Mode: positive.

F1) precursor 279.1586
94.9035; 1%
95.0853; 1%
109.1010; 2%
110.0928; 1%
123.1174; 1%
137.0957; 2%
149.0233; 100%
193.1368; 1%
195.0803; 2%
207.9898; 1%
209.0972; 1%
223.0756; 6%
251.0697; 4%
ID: [M+H]+ of C16H22O4; a weak lead is Dibutyl phthalate, CCCCOC(=O)c1ccccc1C(=O)OCCCC or something close to it. Class: Benzene and substituted derivatives. (p = 0.51). Observed at 4.7 min.
Candidates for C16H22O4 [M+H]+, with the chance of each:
  Dibutyl phthalate, CCCCOC(=O)c1ccccc1C(=O)OCCCC 0.51
  Diisobutyl phthalate, CC(C)COC(=O)c1ccccc1C(=O)OCC(C)C 0.07
  MEHP, CCCCC(CC)COC(=O)c1ccccc1C(=O)O 0.05
  other 0.37

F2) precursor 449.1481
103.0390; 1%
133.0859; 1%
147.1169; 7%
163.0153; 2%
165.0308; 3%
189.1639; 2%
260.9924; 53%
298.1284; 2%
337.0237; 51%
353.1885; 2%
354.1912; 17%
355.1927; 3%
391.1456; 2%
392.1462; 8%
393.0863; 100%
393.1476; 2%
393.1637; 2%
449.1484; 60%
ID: Mass differences fit C4H8 to 393.0863. Fragments with one fitting formula: 147.1169 C11H15+. Formula: undetermined. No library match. Observed at 4.8 min.

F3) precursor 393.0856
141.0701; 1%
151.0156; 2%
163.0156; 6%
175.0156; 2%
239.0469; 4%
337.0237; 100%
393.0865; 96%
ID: Mass differences fit C4H8 to 337.0237. Tentative formulas, best first: C15H23O8P2+, score 0.52; C20H19NaO5P+, score 0.16. Top candidate: [M+H]+ of C15H22O8P2. Under C15H23O8P2+: assigned ions: 337.0237 C11H15O8P2+, 239.0469 C11H12O4P+, 163.0156 C5H8O4P+. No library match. Observed at 4.9 min.

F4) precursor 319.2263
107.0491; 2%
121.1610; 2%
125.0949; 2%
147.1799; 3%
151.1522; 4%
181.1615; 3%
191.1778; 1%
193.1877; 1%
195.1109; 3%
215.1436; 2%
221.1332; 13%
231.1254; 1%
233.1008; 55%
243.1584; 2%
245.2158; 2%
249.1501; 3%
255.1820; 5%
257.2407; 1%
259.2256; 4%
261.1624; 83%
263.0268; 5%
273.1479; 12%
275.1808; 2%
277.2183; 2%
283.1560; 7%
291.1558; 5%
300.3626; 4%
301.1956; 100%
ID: Ion formula probably C20H31O3+. Much of the strong signal is not assigned to this ion. Observed at 5.0 min.

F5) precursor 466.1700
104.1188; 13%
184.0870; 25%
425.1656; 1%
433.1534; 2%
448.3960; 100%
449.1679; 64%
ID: Ion formula probably C24H25FN5O2S+. (p = 0.66). Observed at 5.1 min.

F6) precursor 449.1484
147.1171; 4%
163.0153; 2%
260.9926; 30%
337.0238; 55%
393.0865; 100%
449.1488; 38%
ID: Mass differences fit C4H8 to 393.0865. Tentative formulas, best first: C19H31O8P2+, score 0.42; C24H27NaO5P+, score 0.10. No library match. Observed at 5.1 min.

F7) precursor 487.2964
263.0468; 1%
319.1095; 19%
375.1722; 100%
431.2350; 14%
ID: Mass differences fit C4H8 to 431.2350. Main product ions: 431.2350 C25H36O4P+, 375.1722 C21H28O4P+, 319.1095 C17H20O4P+. Tentatively CC(C)(C)c1cc2c(c(C(C)(C)C)c1)OP(=O)(O)Oc1c(cc(C(C)(C)C)cc1C(C)(C)C)C2 (C29H43O4P, [M+H]+). Class: Organic phosphoric acids and derivatives. (p = 0.54). Observed at 5.2 min.
Candidates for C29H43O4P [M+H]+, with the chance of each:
  CC(C)(C)c1cc2c(c(C(C)(C)C)c1)OP(=O)(O)Oc1c(cc(C(C)(C)C)cc1C(C)(C)C)C2 0.54
  CC(C)(C)c1ccc2c(C(C)(C)C)c1Cc1c(C(C)(C)C)ccc(c1C(C)(C)C)OP(=O)(O)O2 0.04
  COP1(=O)Oc2c(cc(C(C)(C)C)cc2C(C)(C)C)-c2cc(C(C)(C)C)cc(C(C)(C)C)c2O1 0.04
  CC(C)(C)c1cc2c(c(C(C)(C)C)c1)Cc1c(cc(C(C)(C)C)cc1C(C)(C)C)OP(=O)(O)O2 0.04
  other 0.34

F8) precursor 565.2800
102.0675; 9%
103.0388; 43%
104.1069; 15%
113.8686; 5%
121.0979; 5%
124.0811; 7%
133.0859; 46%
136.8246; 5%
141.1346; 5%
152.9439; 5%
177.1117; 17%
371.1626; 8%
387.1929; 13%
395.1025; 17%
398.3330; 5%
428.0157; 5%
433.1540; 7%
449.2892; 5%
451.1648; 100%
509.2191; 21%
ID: Mass differences fit C4H8 to 509.2191. Fragments with one fitting formula: 133.0859 C6H13O3+, 104.1069 C5H14NO+, 103.0388 C4H7O3+. Tentative formulas, best first: C34H37N4O4+, score 0.14. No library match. Observed at 5.2 min.

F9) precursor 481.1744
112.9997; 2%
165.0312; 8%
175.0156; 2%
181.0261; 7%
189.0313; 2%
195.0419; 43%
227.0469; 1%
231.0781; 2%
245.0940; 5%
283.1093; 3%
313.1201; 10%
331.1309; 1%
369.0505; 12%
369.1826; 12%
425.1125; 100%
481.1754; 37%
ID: Mass differences fit C4H8 to 425.1125. Tentative formulas, best first: C20H35O9P2+, score 0.48; C25H31NaO6P+, score 0.23. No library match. Observed at 5.2 min.

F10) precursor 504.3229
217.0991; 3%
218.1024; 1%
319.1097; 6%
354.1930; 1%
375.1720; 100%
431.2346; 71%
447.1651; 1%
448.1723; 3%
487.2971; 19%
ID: Mass differences fit NH3 to 487.2971. Peaks explained: 431.2346 C25H36O4P+, 375.1720 C21H28O4P+. Ion formula probably C29H47NO4P+. (p = 0.59). Observed at 5.3 min.
Candidates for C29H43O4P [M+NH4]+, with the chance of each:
  CC(C)(C)c1cc2c(c(C(C)(C)C)c1)OP(=O)(O)Oc1c(cc(C(C)(C)C)cc1C(C)(C)C)C2 0.47
  other 0.53

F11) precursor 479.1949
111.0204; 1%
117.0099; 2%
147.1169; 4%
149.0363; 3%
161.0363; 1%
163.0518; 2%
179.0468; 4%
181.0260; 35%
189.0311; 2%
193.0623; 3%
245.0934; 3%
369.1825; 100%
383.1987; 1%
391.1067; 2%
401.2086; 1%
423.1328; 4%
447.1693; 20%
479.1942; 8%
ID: Mass differences fit CH4O to 447.1693. Tentative formulas, best first: C21H37O8P2+, score 0.43; C26H33NaO5P+, score 0.11. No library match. Observed at 5.5 min.

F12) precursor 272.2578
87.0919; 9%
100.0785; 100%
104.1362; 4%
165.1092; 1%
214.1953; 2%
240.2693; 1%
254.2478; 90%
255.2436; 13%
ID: Mass differences fit H2O to 254.2478. Ion formula probably C16H34NO2+. A better scan would help confirm this. Observed at 5.5 min.

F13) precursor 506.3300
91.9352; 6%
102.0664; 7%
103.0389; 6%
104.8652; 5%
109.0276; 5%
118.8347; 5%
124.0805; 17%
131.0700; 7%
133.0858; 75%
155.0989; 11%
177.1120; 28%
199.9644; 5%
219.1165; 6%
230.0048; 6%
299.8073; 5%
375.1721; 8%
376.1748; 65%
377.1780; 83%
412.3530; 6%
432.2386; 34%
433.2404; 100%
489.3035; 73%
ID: Mass differences fit NH3 to 489.3035. Fragments with one fitting formula: 133.0858 C6H13O3+, 131.0700 C6H11O3+, 102.0664 C3H8N3O+. Formula: undetermined. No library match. Observed at 5.8 min.

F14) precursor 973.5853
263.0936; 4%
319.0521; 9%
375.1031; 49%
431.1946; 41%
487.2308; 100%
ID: Ion formula probably C58H87O8P2+. A better scan would help confirm this. (p = 0.82). Observed at 5.9 min.
Candidates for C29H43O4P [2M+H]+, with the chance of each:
  CC(C)(C)c1cc2c(c(C(C)(C)C)c1)OP(=O)(O)Oc1c(cc(C(C)(C)C)cc1C(C)(C)C)C2 0.30
  other 0.70

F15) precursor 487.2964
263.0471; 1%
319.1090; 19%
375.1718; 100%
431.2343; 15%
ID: Mass differences fit C4H8 to 431.2343. Fragment formulas: 431.2343 C25H36O4P+, 375.1718 C21H28O4P+, 319.1090 C17H20O4P+. Tentatively CC(C)(C)c1cc2c(c(C(C)(C)C)c1)OP(=O)(O)Oc1c(cc(C(C)(C)C)cc1C(C)(C)C)C2 (C29H43O4P, [M+H]+). Class: Organic phosphoric acids and derivatives. (p = 0.54). Observed at 5.9 min.
Candidates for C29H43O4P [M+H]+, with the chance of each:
  CC(C)(C)c1cc2c(c(C(C)(C)C)c1)OP(=O)(O)Oc1c(cc(C(C)(C)C)cc1C(C)(C)C)C2 0.54
  CC(C)(C)c1ccc2c(C(C)(C)C)c1Cc1c(C(C)(C)C)ccc(c1C(C)(C)C)OP(=O)(O)O2 0.04
  COP1(=O)Oc2c(cc(C(C)(C)C)cc2C(C)(C)C)-c2cc(C(C)(C)C)cc(C(C)(C)C)c2O1 0.04
  CC(C)(C)c1cc2c(c(C(C)(C)C)c1)Cc1c(cc(C(C)(C)C)cc1C(C)(C)C)OP(=O)(O)O2 0.04
  other 0.34

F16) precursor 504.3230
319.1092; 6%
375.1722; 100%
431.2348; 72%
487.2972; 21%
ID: Mass differences fit NH3 to 487.2972. Fragment formulas: 487.2972 C29H44O4P+, 431.2348 C25H36O4P+, 375.1722 C21H28O4P+, 319.1092 C17H20O4P+. Ion formula probably C29H47NO4P+. (p = 0.59). Observed at 6.0 min.
Candidates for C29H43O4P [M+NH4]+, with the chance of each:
  CC(C)(C)c1cc2c(c(C(C)(C)C)c1)OP(=O)(O)Oc1c(cc(C(C)(C)C)cc1C(C)(C)C)C2 0.47
  other 0.53

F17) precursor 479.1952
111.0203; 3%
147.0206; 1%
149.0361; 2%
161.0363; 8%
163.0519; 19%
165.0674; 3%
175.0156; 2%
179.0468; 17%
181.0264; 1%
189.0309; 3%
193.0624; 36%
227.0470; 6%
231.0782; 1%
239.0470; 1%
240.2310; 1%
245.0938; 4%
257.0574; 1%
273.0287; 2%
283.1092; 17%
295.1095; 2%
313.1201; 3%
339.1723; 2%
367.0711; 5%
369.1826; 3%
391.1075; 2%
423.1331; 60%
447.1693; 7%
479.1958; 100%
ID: Mass differences fit CH4O to 447.1693, C4H8 to 423.1331. Peaks explained: 423.1331 C17H29O8P2+, 193.0624 C7H14O4P+. Ion formula probably C21H37O8P2+. (p = 0.58). Observed at 6.2 min.

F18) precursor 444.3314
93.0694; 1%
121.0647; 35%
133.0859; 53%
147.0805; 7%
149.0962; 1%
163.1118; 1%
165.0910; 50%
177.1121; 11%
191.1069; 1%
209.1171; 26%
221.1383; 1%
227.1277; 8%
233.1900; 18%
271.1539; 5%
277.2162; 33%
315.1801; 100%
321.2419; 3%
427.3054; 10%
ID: Main product ions: 315.1801 C16H27O6+, 165.0910 C10H13O2+, 121.0647 C8H9O+. [M+NH4]+ of C24H42O6, probably CC(C)(C)CC(C)(C)c1ccc(OCCOCCOCCOCCOCCO)cc1. Class: Benzene and substituted derivatives. (p = 0.71). Observed at 6.2 min.
Candidates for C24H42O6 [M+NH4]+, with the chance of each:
  CC(C)(C)CC(C)(C)c1ccc(OCCOCCOCCOCCOCCO)cc1 0.71
  CCCCCC(C)(C)c1ccc(OCCOCCOCCOCCOCCO)cc1 0.04
  other 0.25

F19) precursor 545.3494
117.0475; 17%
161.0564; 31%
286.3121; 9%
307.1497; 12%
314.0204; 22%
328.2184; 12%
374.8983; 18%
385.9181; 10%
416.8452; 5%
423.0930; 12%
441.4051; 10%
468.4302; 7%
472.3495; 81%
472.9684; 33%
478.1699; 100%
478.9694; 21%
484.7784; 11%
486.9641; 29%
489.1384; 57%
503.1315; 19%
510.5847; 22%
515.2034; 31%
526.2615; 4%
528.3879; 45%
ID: Ion formula probably C31H50N2O4P+. Another ion of the same compound would help confirm this. Much of the strong signal is not assigned to this ion. Observed at 6.2 min.

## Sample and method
MS platform: LTQ Velos ETD
This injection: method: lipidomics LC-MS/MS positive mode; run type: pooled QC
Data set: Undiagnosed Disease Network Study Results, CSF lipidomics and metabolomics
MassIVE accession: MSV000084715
